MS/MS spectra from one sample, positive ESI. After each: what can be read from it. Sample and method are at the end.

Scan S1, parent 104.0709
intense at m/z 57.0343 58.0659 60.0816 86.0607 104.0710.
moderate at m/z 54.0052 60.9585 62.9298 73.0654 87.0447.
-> Likely 3-aminoisobutanoic acid, CC(CN)C(=O)O (C4H9NO2, [M+H]+). Likely class: Carboxylic acids and derivatives. It comes off at 11.8 min. Collision energy 35.
Structure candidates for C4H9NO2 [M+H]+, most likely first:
3-aminoisobutanoic acid, CC(CN)C(=O)O, p=72%
none of these, p=28%
Assigned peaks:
57.0343 C3H5O+
58.0659 C3H8N+
60.0816 C3H10N+
86.0607 C4H8NO+
87.0447 C4H7O2+
104.0710 C4H10NO2+ precursor

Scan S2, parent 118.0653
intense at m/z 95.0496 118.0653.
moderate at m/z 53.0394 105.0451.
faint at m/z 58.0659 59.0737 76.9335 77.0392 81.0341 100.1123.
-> Ion formula probably C8H8N+. It comes off at 11.5 min. Collision energy 35.

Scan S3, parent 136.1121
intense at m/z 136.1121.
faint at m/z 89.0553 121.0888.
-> Ion formula C9H14N+; adduct and structure open. This scan alone may not settle the call. It comes off at 11.8 min. Collision energy 35.
Assigned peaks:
121.0888 C8H11N+•
136.1121 C9H14N+ precursor

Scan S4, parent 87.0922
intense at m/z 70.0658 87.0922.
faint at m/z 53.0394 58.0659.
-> C4H11N2+; most likely C4H10N2 as [M+H]+. No structure assigned. It comes off at 11.4 min. Collision energy 35.
Structure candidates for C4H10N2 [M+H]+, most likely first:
2-methylprop-1-ene-1,1-diamine, CC(C)=C(N)N, p=11%
1-imino-2-methylpropan-2-amine, CC(C)(N)C=N, p=4%
but-3-ene-1,1-diamine, C=CCC(N)N, p=4%
2-(methylideneamino)propan-2-amine, C=NC(C)(C)N, p=4%
pyrrolidin-3-amine, NC1CCNC1, p=3%
none of these, p=74%
Assigned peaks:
70.0658 C4H8N+
87.0922 C4H11N2+ precursor

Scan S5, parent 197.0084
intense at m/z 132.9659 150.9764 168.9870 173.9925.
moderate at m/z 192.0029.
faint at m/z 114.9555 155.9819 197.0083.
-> Likely inorganic or metal-containing ion. It comes off at 11.8 min. Collision energy 35.

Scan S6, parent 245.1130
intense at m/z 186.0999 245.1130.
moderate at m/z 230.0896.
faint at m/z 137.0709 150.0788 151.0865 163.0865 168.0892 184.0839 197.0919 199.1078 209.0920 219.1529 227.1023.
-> Likely Palythine, COC1=C(NCC(=O)O)CC(O)(CO)CC1=N (C10H16N2O5, [M+H]+). It comes off at 11.6 min. Collision energy 35.
Structure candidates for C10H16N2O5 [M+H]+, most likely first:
Palythine, COC1=C(NCC(=O)O)CC(O)(CO)CC1=N, p=79%
none of these, p=21%
Assigned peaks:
137.0709 C7H9N2O+
151.0865 C8H11N2O+
163.0865 C9H11N2O+
197.0919 C9H13N2O3+
199.1078 C9H15N2O3+
209.0920 C10H13N2O3+
230.0896 C9H14N2O5+•
245.1130 C10H17N2O5+ precursor

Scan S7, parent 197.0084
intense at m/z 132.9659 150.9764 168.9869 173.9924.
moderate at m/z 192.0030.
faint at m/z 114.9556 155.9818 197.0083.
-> Likely inorganic or metal-containing ion. It comes off at 11.4 min. Collision energy 35.

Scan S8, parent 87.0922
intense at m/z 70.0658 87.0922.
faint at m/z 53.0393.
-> C4H11N2+; most likely C4H10N2 as [M+H]+. No structure assigned. It comes off at 11.8 min. Collision energy 35.
Assigned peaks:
70.0658 C4H8N+
87.0922 C4H11N2+ precursor

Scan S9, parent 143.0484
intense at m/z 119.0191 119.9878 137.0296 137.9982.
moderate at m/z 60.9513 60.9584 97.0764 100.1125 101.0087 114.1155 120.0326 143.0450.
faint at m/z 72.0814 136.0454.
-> Ion formula C2H11N2O3S+; adduct and structure open. This ion alone may not settle the call. Some main peaks are unassigned, so the spectrum may be mixed. It comes off at 11.5 min. Collision energy 35.

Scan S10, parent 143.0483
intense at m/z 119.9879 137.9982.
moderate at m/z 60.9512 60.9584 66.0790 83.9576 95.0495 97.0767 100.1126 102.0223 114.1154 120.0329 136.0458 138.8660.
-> Ion formula probably C2H11N2O3S+. This ion alone may not settle the call. Some main peaks are unassigned, so the spectrum may be mixed. It comes off at 11.9 min. Collision energy 35.

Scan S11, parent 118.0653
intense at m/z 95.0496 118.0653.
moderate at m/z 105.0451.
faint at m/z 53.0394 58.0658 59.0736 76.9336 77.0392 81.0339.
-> Ion formula probably C8H8N+. It comes off at 11.8 min. Collision energy 35.

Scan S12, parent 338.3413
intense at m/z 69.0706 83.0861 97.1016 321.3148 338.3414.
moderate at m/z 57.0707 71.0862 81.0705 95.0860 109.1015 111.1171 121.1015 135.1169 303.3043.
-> C22H44NO+; most likely C22H43NO as [M+H]+. No structure assigned. It comes off at 11.4 min. Collision energy 35.
Assigned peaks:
57.0707 C4H9+
69.0706 C5H9+
71.0862 C5H11+
81.0705 C6H9+
83.0861 C6H11+
95.0860 C7H11+
97.1016 C7H13+
109.1015 C8H13+
111.1171 C8H15+
121.1015 C9H13+
135.1169 C10H15+
338.3414 C22H44NO+ precursor

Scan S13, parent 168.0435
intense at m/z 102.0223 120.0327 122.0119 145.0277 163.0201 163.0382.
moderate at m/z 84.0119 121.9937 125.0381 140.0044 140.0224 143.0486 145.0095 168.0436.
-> Ion formula C3H10N3O3S+; adduct and structure open. This scan alone may not settle the call. Some main peaks are unassigned, so the spectrum may be mixed. It comes off at 11.9 min. Collision energy 35.

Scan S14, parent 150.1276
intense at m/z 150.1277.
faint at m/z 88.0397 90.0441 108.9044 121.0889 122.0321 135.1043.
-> Ion formula C10H16N+; adduct and structure open. It comes off at 11.8 min. Collision energy 35.

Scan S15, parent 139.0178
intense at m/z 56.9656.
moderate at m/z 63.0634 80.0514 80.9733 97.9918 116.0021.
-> Likely inorganic or metal-containing ion. This scan alone may not settle the call. It comes off at 11.5 min. Collision energy 35.

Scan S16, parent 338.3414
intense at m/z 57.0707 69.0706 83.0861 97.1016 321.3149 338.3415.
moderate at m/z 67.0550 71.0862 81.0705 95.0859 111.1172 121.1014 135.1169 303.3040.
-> Probably FA 22:1 amide, C22H43NO, as [M+H]+. It comes off at 11.7 min. Collision energy 35.
Assigned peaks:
57.0707 C4H9+
67.0550 C5H7+
69.0706 C5H9+
71.0862 C5H11+
81.0705 C6H9+
83.0861 C6H11+
95.0859 C7H11+
97.1016 C7H13+
111.1172 C8H15+
121.1014 C9H13+
135.1169 C10H15+
338.3415 C22H44NO+ precursor

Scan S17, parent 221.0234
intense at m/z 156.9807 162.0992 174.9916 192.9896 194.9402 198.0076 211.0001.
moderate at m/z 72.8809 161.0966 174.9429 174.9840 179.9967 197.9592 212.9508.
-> Likely inorganic or metal-containing ion. It comes off at 11.5 min. Collision energy 35.

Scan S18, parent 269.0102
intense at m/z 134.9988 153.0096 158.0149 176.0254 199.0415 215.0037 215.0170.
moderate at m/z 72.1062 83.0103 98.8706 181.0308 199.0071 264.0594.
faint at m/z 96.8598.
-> Likely metal adduct ion. It comes off at 11.7 min. Collision energy 35.

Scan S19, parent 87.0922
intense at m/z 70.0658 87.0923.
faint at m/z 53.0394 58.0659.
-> C4H11N2+; most likely C4H10N2 as [M+H]+. No structure assigned. It comes off at 11.6 min. Collision energy 35.
Assigned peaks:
70.0658 C4H8N+
87.0923 C4H11N2+ precursor

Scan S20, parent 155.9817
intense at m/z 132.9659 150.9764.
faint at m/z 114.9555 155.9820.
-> Likely inorganic or metal-containing ion. It comes off at 11.7 min. Collision energy 35.

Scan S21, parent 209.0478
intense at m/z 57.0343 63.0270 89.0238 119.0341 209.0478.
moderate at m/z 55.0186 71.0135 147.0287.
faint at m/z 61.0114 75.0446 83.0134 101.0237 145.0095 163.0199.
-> Ion formula probably C7H13O5S+. It comes off at 11.6 min. Collision energy 35.
Structure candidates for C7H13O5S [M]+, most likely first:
C[S+](C)CC(C(=O)O)C(O)C(=O)O (in silico), p=9%
C[S+](C)CC(O)C(O)C(=O)C(=O)O (in silico), p=7%
none of these, p=84%
Assigned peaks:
55.0186 C3H3O+
57.0343 C3H5O+
63.0270 C2H7S+
71.0135 C3H3O2+
89.0238 C3H5O3+
101.0237 C4H5O3+
119.0341 C4H7O4+
147.0287 C5H7O5+
209.0478 C7H13O5S+ precursor

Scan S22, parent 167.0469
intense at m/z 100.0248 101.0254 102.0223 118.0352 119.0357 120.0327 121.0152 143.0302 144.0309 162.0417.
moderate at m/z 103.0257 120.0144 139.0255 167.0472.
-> Ion formula probably C7H12KO2+. This ion alone may not settle the call. Some main peaks are unassigned, so the spectrum may be mixed. The spectrum may be mixed. It comes off at 11.7 min. Collision energy 35.

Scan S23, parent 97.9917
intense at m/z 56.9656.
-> Likely inorganic or metal-containing ion. This scan alone may not settle the call. It comes off at 11.4 min. Collision energy 35.

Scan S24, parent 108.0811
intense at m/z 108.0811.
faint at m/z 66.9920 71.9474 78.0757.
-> Ion formula probably C7H10N+. May be an in-source fragment. It comes off at 11.6 min. Collision energy 35.

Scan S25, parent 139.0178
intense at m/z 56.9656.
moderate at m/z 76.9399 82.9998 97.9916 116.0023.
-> Likely inorganic or metal-containing ion. This scan alone may not settle the call. It comes off at 11.7 min. Collision energy 35.

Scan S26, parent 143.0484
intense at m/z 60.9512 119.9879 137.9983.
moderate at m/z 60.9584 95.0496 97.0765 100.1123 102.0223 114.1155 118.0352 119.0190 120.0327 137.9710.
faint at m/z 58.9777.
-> Ion formula C2H11N2O3S+; adduct and structure open. This ion alone may not settle the call. Some main peaks are unassigned, so the spectrum may be mixed. It comes off at 11.7 min. Collision energy 35.

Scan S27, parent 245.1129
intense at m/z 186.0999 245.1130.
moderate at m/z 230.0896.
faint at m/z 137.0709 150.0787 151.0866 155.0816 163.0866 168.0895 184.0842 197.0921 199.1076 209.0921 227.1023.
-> Likely Palythine, COC1=C(NCC(=O)O)CC(O)(CO)CC1=N (C10H16N2O5, [M+H]+). Likely class: Carboxylic acids and derivatives. It comes off at 11.4 min. Collision energy 35.
Structure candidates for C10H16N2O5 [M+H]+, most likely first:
Palythine, COC1=C(NCC(=O)O)CC(O)(CO)CC1=N, p=79%
none of these, p=21%
Assigned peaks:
137.0709 C7H9N2O+
151.0866 C8H11N2O+
163.0866 C9H11N2O+
197.0921 C9H13N2O3+
199.1076 C9H15N2O3+
209.0921 C10H13N2O3+
230.0896 C9H14N2O5+•
245.1130 C10H17N2O5+ precursor

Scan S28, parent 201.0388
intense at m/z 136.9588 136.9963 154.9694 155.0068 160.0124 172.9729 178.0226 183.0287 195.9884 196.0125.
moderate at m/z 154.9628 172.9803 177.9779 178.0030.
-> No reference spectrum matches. No confident formula. Losses from the precursor: H2O to 183.0287. It comes off at 11.8 min. Collision energy 35.

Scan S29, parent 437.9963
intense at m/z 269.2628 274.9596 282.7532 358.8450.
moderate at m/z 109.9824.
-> Likely inorganic or metal-containing ion. It comes off at 11.5 min. Collision energy 35.

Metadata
Instrument: Q Exactive
Preparation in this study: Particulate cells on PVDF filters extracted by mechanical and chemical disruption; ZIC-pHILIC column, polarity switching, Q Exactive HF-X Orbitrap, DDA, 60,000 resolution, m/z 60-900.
Dose: 90 nM
Time: 0 hours
Treatment: 13C7,15N-labelled homarine
Method: HILIC positive mode DDA
Setting: Puget Sound seawater, 8 m depth, summer
Material: marine particulate matter on filter
Latitude and longitude as deposited: 48.15 N, 123.01 W
Study: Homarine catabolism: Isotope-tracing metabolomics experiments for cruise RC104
